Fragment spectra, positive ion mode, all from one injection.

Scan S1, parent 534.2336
81.0341 106 C5H5O+
107.0494 87 C7H7O+
109.0289 85 C6H5O2+
123.0442 417 C7H7O2+
124.0473 127
127.0389 241 C6H7O3+
135.0440 99 C8H7O2+
137.0597 999 C8H9O2+
145.0285 187 C9H5O2+
147.0438 227 C9H7O2+
149.0599 91 C9H9O2+
153.0182 802 C7H5O4+
154.0213 173
161.0596 94 C10H9O2+
177.0546 376 C10H9O3+
203.1071 108 C13H15O2+
271.0966 140 C16H15O4+
382.1002 103
Annotation?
Best ion formula, uncertain: C27H36NO10+. The call may need more than this one scan. Energy setting: 27.5.

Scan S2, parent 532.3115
67.0550 69 C5H7+
81.0705 123 C6H9+
93.0705 71 C7H9+
95.0858 110 C7H11+
105.0701 207 C8H9+
109.1013 166 C8H13+
121.1015 67 C9H13+
137.0962 278 C9H13O+
165.0912 72 C10H13O2+
169.1010 202 C13H13+
197.1332 120 C15H17+
225.1637 146 C17H21+
243.1381 120 C16H19O2+
243.2110 106 C18H27+
253.1953 264 C19H25+
271.2053 449 C19H27O+
299.2003 999
317.2107 376
Which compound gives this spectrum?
C26H46NO10+; most likely C26H42O10 as [M+NH4]+. No structure assigned. Class: Prenol lipids. Energy setting: 27.5.

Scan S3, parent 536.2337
57.0343 41 C3H5O+
61.0292 57 C2H5O2+
69.0342 122 C4H5O+
79.0550 38
81.0341 47 C5H5O+
85.0290 630 C4H5O2+
97.0289 183 C5H5O2+
105.0700 60 C8H9+
107.0495 459 C7H7O+
109.0284 53 C6H5O2+
127.0390 156 C6H7O3+
135.0804 121 C9H11O+
145.0495 286 C6H9O4+
163.0602 77 C6H11O5+
163.0751 460 C10H11O2+
167.0551 37
195.1015 999 C11H15O3+
299.0619 45 C9H15O11+
Identity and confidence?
Tentatively C=CCc1cc(OC)c(OC2OC(COC3OC(CO)C(O)C(O)C3O)C(O)C(O)C2O)c(OC)c1 or a related isomer (C23H34O13, [M+NH4]+). Energy setting: 27.5.
Ranked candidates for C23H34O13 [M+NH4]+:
  C=CCc1cc(OC)c(OC2OC(COC3OC(CO)C(O)C(O)C3O)C(O)C(O)C2O)c(OC)c1 (23%)
  none of these (77%)

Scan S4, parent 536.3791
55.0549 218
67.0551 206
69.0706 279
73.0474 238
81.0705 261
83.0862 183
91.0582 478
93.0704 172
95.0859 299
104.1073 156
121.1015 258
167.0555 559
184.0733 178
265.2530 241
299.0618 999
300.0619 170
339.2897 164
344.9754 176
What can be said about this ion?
Low-mass fragments fit 121.1015 C9H13+, 104.1073 C5H14NO+, 95.0859 C7H11+, 93.0704 C7H9+, 83.0862 C6H11+, 81.0705 C6H9+. Often a marker: 104.1073 (choline); isomers are possible. Energy setting: 27.5.

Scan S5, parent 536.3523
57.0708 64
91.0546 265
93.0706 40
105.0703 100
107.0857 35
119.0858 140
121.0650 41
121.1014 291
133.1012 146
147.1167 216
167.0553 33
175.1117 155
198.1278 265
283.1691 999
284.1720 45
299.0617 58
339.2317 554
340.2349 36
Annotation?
Candidate ion formulas, none certain: C37H46NO2+ (81% of fragment height). Assuming C37H46NO2+: assigned ions: 339.2317 C23H31O2+, 283.1691 C19H23O2+, 198.1278 C14H16N+, 175.1117 C12H15O+, 147.1167 C11H15+, 133.1012 C10H13+, 121.1014 C9H13+, 121.0650 C8H9O+, 119.0858 C9H11+, 105.0703 C8H9+, 93.0706 C7H9+, 91.0546 C7H7+, 57.0708 C4H9+. Energy setting: 27.5.

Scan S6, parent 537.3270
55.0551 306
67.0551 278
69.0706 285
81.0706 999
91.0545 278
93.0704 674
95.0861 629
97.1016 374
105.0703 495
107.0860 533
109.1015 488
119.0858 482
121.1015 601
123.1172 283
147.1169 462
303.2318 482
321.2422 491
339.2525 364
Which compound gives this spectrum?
Low-mass fragments fit 147.1169 C11H15+, 123.1172 C9H15+, 121.1015 C9H13+, 119.0858 C9H11+, 109.1015 C8H13+, 107.0860 C8H11+, 105.0703 C8H9+, 97.1016 C7H13+, 95.0861 C7H11+, 93.0704 C7H9+, 91.0545 C7H7+. Often a marker: 91.0545 (benzyl or tropylium); isomers are possible. Energy setting: 27.5.

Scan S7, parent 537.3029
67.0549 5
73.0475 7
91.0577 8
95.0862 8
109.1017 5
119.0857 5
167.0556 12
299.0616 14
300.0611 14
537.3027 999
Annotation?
Likely siloxane background ion. Energy setting: 27.5.

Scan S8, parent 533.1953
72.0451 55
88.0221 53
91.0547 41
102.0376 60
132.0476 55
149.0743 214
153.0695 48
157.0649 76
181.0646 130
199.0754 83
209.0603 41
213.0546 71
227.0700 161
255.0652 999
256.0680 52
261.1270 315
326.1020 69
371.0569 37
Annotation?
Candidate ion formulas, none certain: C26H33N2O8S+ (93% of fragment height). Assuming C26H33N2O8S+: assigned ions: 326.1020 C18H16NO5+, 157.0649 C11H9O+, 149.0743 C5H13N2OS+, 132.0476 C5H10NOS+, 102.0376 C4H8NS+, 91.0547 C7H7+, 88.0221 C3H6NS+, 72.0451 C3H6NO+. Energy setting: 27.5.

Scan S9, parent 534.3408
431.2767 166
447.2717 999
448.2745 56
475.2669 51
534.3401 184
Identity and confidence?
Candidate ion formulas, none certain: C28H49NNaO7+ (83% of fragment height). Energy setting: 27.5.

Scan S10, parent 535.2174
124.0521 286 C7H8O2+•
137.0595 130 C8H9O2+
139.0754 602 C8H11O2+
151.0392 151 C8H7O3+
153.0183 999 C7H5O4+
165.0548 180 C9H9O3+
165.0911 174 C10H13O2+
181.0857 107 C10H13O3+
209.0809 515 C11H13O4+
217.0861 251 C13H13O3+
233.0808 302 C13H13O4+
245.0808 984 C14H13O4+
263.0914 871 C14H15O5+
273.1120 410 C16H17O4+
287.0904 162
365.1232 121 C18H21O8+
383.1331 114 C18H23O9+
431.1891 190
Identity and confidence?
C27H35O11+; most likely C27H34O11 as [M+H]+. No structure assigned. Energy setting: 27.5.

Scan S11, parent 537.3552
55.0551 19 C4H7+
67.0549 18 C5H7+
69.0706 16 C5H9+
81.0705 28 C6H9+
83.0109 18 C2H4NaO2+
91.0580 26
93.0702 17 C7H9+
95.0862 30 C7H11+
107.0860 22 C8H11+
109.1018 12 C8H13+
121.1015 11 C9H13+
145.1017 13 C11H13+
167.0560 23
299.0625 33
300.0621 17
301.0603 12
416.0376 13
537.3550 999 precursor
Which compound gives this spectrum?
Best ion formula, uncertain: C32H50NaO5+. Energy setting: 27.5.

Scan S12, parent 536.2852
103.0546 311 C8H7+
107.0496 110 C7H7O+
131.0492 555 C9H7O+
137.0597 256 C8H9O2+
161.0597 356 C10H9O2+
163.0753 298 C10H11O2+
175.0753 101 C11H11O2+
201.0910 158 C13H13O2+
233.0960 102 C17H13O+
245.1173 142 C15H17O3+
265.0863 156 C17H13O3+
289.1433 999 C17H21O4+
293.1171 284 C19H17O3+
297.1123 343
299.0617 139
325.1433 308
381.1699 134
413.1954 130
What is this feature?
Best ion formula, uncertain: C28H42NO9+. Energy setting: 27.5.

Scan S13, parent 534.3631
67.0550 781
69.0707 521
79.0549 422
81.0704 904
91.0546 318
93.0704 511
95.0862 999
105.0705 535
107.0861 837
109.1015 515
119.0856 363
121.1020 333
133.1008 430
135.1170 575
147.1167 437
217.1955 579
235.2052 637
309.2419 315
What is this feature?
Candidate ion formulas, none certain: C27H52NO9+ (81% of fragment height). Assuming C27H52NO9+: fragments: 309.2419 C19H33O3+, 235.2052 C16H27O+, 217.1955 C16H25+, 147.1167 C11H15+, 135.1170 C10H15+, 133.1008 C10H13+, 121.1020 C9H13+, 119.0856 C9H11+, 109.1015 C8H13+, 107.0861 C8H11+, 105.0705 C8H9+, 95.0862 C7H11+, 93.0704 C7H9+, 91.0546 C7H7+, 81.0704 C6H9+, 79.0549 C6H7+, 69.0707 C5H9+, 67.0550 C5H7+. Energy setting: 27.5.

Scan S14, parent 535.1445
137.0598 47 C8H9O2+
143.0339 43 C6H7O4+
153.0183 413 C7H5O4+
193.0862 49 C11H13O3+
221.0806 79 C12H13O4+
233.0808 388 C13H13O4+
234.0883 205 C13H14O4+•
245.0809 164 C14H13O4+
247.0964 52 C14H15O4+
263.0914 999 C14H15O5+
264.0952 45
287.0907 85 C16H15O5+
317.1022 58 C17H17O6+
329.1019 48 C18H17O6+
347.1127 73 C18H19O7+
365.1228 150 C18H21O8+
415.1022 161 C21H19O9+
535.1445 775 precursor
Annotation?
Tentatively CC(C)c1cc(=O)c2c(O)cc(O)c(C3OC(CO)C(O)C(O)C3OC(=O)c3cc(O)c(O)c(O)c3)c2o1 or a related isomer (C25H26O13, [M+H]+). Class: Organooxygen compounds. Energy setting: 27.5.
Ranked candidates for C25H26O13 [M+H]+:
  CC(C)c1cc(=O)c2c(O)cc(O)c(C3OC(CO)C(O)C(O)C3OC(=O)c3cc(O)c(O)c(O)c3)c2o1 (18%)
  CC(C)c1cc(=O)c2c(O)c(C3OC(CO)C(O)C(O)C3OC(=O)c3cc(O)c(O)c(O)c3)c(O)cc2o1 (4%)
  none of these (78%)

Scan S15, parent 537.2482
91.0545 213 C7H7+
103.0547 269 C8H7+
107.0495 767 C7H7O+
125.0598 145 C7H9O2+
131.0856 307 C10H11+
137.0598 235 C8H9O2+
147.0441 298 C9H7O2+
159.0804 520 C11H11O+
163.0754 999 C10H11O2+
191.1066 238 C12H15O2+
219.1014 406 C13H15O3+
225.0912 161 C15H13O2+
253.1226 157 C17H17O2+
255.1010 166 C16H15O3+
285.0762 279 C16H13O5+
313.1432 645 C19H21O4+
315.1222 451 C18H19O5+
341.1384 807 C20H21O5+
Which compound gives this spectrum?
Best ion formula, uncertain: C31H37O8+. Energy setting: 27.5.

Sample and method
Organism listed for the study: Callistemon rigidus
Instrument: Q Exactive
Data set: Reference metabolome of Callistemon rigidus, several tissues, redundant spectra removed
